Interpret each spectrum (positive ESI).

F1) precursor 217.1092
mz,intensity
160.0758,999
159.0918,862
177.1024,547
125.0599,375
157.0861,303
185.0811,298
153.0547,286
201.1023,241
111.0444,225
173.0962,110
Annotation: Best ion formula, uncertain: C10H17O5+. A better scan would help confirm this. Much of the strong signal is not assigned to this ion. Eluted at 246 s.

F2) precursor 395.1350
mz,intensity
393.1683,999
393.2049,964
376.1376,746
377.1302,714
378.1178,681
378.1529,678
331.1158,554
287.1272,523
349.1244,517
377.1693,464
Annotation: Best ion formula, uncertain: C19H23O9+. Eluted at 247 s.

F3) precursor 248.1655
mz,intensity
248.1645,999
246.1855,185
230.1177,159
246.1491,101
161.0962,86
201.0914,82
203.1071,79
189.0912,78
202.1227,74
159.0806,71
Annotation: Main product ions: 203.1071 C13H15O2+, 161.0962 C11H13O+. Best ion formula, uncertain: C15H22NO2+. Eluted at 245 s.

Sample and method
Listed for the study as a whole: Synechococcus, environmental samples
MS platform: Q Exactive HF-X
Study design: Interlaboratory comparison of LC-MS analysis of marine dissolved organic matter and algal extracts. Runs are replicate injections of DOM samples and blanks from one lab in positive mode.
Preparation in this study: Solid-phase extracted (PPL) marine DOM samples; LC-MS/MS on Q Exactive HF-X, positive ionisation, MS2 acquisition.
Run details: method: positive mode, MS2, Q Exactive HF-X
Data set: DOM Interlab-LCMS 2021 - lab 18
